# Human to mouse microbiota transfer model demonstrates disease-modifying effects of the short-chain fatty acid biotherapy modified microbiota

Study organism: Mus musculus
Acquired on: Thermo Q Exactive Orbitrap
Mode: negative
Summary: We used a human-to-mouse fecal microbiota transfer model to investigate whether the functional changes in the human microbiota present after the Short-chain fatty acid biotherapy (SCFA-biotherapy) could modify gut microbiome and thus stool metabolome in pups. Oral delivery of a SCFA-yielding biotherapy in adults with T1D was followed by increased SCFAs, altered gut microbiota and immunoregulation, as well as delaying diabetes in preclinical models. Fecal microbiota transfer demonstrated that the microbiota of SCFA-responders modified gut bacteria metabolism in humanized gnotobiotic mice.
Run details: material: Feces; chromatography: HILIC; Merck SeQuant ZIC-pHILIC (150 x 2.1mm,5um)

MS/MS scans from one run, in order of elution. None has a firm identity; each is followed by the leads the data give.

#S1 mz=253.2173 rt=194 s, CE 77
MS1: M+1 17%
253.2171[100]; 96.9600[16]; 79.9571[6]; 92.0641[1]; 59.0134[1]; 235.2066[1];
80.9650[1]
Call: Ion formula C16H29O2-; adduct and structure open.

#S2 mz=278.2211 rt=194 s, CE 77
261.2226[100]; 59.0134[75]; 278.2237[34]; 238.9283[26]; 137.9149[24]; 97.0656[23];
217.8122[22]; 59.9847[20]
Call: Best ion formula, uncertain: C18H29O2-. The selected precursor is its M+1 isotope peak.

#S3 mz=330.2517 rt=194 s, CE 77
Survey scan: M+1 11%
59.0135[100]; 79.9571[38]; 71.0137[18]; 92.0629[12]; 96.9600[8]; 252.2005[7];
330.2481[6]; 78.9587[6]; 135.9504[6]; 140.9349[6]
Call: By mass alone: 71.0137 C3H3O2-, 59.0135 C2H3O2-. No formula scored well. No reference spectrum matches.

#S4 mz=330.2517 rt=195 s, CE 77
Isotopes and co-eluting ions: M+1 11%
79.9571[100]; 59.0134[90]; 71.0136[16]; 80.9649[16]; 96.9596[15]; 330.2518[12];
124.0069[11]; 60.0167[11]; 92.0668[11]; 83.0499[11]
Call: By mass alone: 83.0499 C5H7O-, 71.0136 C3H3O2-, 59.0134 C2H3O2-. No formula scored well. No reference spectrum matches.

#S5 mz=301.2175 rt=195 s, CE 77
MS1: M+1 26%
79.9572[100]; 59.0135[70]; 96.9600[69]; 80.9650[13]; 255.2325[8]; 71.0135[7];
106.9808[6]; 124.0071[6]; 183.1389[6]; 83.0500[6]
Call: Best ion formula, uncertain: C20H29O2-. Some main peaks are unassigned, so the spectrum may be mixed.

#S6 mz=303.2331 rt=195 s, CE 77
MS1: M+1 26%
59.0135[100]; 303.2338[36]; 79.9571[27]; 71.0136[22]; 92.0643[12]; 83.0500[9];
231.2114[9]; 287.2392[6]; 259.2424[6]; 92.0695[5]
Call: Ion C20H31O2-, likely [M-H]- of C20H32O2; structure open. Likely class: Fatty Acyls. Confidence 0.93.
Peak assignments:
m/z 59.0135 C2H3O2-
m/z 71.0136 C3H3O2-
m/z 83.0500 C5H7O-
m/z 231.2114 C17H27- (loss of C3H4O2)
m/z 259.2424 C19H31- (loss of CO2)
m/z 303.2338 C20H31O2- (precursor)

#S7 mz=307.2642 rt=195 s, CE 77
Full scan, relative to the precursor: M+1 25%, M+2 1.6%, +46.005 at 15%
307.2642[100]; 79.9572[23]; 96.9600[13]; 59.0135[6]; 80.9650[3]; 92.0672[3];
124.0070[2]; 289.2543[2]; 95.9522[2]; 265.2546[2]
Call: Best ion formula, uncertain: C20H35O2-.

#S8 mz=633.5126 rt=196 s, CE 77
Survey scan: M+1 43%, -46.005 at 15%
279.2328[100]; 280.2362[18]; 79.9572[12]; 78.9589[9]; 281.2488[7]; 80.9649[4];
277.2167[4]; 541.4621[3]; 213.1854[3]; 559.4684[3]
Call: Best ion formula, uncertain: C39H69O6-. Confidence 0.63.
Peak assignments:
m/z 279.2328 C18H31O2-
m/z 281.2488 C18H33O2-

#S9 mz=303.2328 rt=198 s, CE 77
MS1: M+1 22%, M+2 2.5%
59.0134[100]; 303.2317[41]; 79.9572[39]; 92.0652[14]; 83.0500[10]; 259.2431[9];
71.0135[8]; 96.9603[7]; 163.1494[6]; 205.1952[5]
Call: Ion C20H31O2-, likely [M-H]- of C20H32O2; structure open. Likely class: Fatty Acyls. Confidence 0.95.
Peak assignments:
m/z 59.0134 C2H3O2-
m/z 71.0135 C3H3O2-
m/z 83.0500 C5H7O-
m/z 163.1494 C12H19-
m/z 205.1952 C15H25- (loss of C5H6O2)
m/z 259.2431 C19H31- (loss of CO2)
m/z 303.2317 C20H31O2- (precursor)

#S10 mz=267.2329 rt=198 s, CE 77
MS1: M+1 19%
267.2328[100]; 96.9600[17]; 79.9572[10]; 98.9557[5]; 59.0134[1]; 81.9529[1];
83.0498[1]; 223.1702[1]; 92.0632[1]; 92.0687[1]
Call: Best ion formula, uncertain: C17H31O2-.

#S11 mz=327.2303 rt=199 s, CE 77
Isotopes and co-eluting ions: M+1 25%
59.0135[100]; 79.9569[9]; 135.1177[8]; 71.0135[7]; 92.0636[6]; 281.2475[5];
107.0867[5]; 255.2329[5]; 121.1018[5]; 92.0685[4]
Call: By mass alone: 135.1177 C10H15-, 71.0135 C3H3O2-, 59.0135 C2H3O2-. No formula scored well. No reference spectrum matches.

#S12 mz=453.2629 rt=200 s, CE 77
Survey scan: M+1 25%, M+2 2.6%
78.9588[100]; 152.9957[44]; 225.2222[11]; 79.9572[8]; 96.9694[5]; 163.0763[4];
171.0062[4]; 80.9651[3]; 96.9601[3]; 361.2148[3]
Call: Ion C21H42O8P-, likely [M-H]- of C21H43O8P; structure open. Confidence 0.75.
Peak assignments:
m/z 78.9588 O3P-
m/z 96.9694 H2O4P-
m/z 152.9957 C3H6O5P-
m/z 163.0763 C10H11O2-
m/z 225.2222 C15H29O-

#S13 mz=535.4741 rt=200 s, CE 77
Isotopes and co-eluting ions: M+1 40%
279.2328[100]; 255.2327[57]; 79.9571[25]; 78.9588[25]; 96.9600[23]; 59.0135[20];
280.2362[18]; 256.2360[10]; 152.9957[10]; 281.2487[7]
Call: Best ion formula, uncertain: C34H63O4-. Confidence 0.65.
Peak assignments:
m/z 59.0135 C2H3O2-
m/z 255.2327 C16H31O2-
m/z 279.2328 C18H31O2-
m/z 281.2487 C18H33O2-

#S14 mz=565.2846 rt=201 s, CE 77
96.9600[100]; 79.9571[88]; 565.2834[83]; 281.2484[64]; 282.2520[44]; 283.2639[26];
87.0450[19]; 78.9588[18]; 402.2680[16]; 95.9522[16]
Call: By mass alone: 87.0450 C4H7O2-. No formula scored well. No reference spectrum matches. The spectrum may be mixed.

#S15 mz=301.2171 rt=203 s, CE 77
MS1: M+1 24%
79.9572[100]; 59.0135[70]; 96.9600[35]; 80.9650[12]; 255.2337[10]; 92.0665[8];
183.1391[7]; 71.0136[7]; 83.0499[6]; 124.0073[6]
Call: Best ion formula, uncertain: C20H29O2-.

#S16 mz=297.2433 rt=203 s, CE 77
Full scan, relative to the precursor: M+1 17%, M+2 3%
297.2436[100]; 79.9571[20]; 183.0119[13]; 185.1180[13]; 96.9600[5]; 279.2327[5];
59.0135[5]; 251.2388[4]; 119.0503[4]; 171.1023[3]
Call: Ion formula C18H33O3-; adduct and structure open.

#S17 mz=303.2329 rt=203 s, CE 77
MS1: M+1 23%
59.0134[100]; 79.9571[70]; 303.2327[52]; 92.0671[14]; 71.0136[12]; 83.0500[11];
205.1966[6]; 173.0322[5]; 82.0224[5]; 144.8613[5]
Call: Ion C20H31O2-, likely [M-H]- of C20H32O2; structure open. Likely class: Fatty Acyls. Confidence 0.95.
Peak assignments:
m/z 59.0134 C2H3O2-
m/z 71.0136 C3H3O2-
m/z 83.0500 C5H7O-
m/z 205.1966 C15H25- (loss of C5H6O2)
m/z 303.2327 C20H31O2- (precursor)

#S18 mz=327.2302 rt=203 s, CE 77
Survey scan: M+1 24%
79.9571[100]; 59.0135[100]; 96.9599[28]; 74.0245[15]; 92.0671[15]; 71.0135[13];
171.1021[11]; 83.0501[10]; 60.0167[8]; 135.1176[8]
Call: By mass alone: 135.1176 C10H15-, 83.0501 C5H7O-, 74.0245 C2H4NO2-, 71.0135 C3H3O2-, 59.0135 C2H3O2-. Commonly read as 74.0245 (glycinate), though other structures fit. No formula scored well. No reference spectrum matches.

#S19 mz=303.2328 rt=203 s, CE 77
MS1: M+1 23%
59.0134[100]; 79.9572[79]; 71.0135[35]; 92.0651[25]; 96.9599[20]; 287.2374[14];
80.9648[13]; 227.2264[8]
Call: Probably FA 20:4, C20H32O2, as [M-H]-.

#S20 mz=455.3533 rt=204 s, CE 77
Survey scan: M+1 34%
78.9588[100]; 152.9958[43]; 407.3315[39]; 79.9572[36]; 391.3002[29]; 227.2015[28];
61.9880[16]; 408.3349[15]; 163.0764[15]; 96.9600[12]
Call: Ion formula C30H47O3-; adduct and structure open. Some main peaks are unassigned, so the spectrum may be mixed.

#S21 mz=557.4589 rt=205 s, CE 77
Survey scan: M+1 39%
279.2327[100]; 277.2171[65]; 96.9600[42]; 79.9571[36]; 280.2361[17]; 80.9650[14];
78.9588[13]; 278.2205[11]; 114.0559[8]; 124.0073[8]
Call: Candidate ion formulas, none certain: C33H65O4S-, score 0.59. Top candidate: [M-H]- of C33H66O4S. Under C33H65O4S-: fragments: 279.2327 C18H31O2-, 277.2171 C18H29O2-, 96.9600 HO4S-, 80.9650 HO3S-. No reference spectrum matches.

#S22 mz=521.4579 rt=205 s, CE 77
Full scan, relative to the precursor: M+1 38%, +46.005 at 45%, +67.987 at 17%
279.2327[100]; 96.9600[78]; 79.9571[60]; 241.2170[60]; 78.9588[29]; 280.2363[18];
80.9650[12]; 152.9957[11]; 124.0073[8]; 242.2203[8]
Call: Best ion formula, uncertain: C33H61O4-. Some main peaks are unassigned, so the spectrum may be mixed.

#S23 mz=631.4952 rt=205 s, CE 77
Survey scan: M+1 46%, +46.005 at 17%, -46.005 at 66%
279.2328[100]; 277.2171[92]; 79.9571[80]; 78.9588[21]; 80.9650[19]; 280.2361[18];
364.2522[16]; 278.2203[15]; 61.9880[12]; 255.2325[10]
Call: No formula scored well. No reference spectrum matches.

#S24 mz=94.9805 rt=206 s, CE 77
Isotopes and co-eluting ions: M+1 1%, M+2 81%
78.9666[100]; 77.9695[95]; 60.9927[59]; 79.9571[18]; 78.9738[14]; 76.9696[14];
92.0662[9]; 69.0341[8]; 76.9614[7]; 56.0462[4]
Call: Reads as inorganic or metal-containing ion. Confidence 0.80.

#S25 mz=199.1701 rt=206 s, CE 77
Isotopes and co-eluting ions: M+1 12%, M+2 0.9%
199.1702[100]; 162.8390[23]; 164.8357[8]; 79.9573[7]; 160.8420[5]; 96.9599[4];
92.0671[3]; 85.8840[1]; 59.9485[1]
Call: Best ion formula, uncertain: C12H23O2-.

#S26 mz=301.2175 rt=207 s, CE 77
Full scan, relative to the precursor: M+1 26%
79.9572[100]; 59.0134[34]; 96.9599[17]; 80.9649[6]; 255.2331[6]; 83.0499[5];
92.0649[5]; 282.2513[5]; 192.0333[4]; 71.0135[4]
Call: Best ion formula, uncertain: C20H29O2-.

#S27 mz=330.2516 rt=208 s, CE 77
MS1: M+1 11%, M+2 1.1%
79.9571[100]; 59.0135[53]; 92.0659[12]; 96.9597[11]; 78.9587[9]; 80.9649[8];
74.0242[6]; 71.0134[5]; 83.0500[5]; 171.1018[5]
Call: By mass alone: 83.0500 C5H7O-, 74.0242 C2H4NO2-, 71.0134 C3H3O2-, 59.0135 C2H3O2-. No formula scored well. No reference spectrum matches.

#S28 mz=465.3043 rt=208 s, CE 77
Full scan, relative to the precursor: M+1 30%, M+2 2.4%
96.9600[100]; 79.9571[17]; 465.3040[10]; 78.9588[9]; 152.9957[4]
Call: Likely cholesterol sulfate, CC(C)CCCC(C)C1CCC2C3CC=C4CC(OS(=O)(=O)O)CCC4(C)C3CCC12C or a close isomer (C27H46O4S, [M-H]-). Likely class: Steroids and steroid derivatives. Confidence 0.81.
Candidates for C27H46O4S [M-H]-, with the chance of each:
cholesterol sulfate, CC(C)CCCC(C)C1CCC2C3CC=C4CC(OS(=O)(=O)O)CCC4(C)C3CCC12C 50%
CC(CCC(C)(C)C)C1CCC2C3CC=C4CC(OS(=O)(=O)O)CCC4(C)C3CCC12C 4%
CCC(C)CCC(C)C1CCC2C3CC=C4CC(OS(=O)(=O)O)CCC4(C)C3CCC12C (in silico) 3%
something else 43%
Peak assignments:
m/z 96.9600 HO4S-
m/z 465.3040 C27H45O4S- (precursor)

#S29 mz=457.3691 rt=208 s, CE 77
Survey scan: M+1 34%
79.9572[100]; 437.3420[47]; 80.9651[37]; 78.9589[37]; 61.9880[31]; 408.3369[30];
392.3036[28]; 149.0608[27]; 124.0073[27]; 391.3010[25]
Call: Ion formula C30H49O3-; adduct and structure open. Some main peaks are unassigned, so the spectrum may be mixed.

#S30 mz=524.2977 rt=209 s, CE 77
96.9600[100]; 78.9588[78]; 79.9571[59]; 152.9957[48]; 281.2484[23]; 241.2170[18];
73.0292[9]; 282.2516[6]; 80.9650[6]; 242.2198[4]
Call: Ion formula C24H47NO9P-; adduct and structure open. Confidence 0.97. The spectrum may be mixed.
Peak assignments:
m/z 73.0292 C3H5O2-
m/z 78.9588 O3P-
m/z 152.9957 C3H6O5P-
m/z 241.2170 C15H29O2-
m/z 281.2484 C18H33O2-
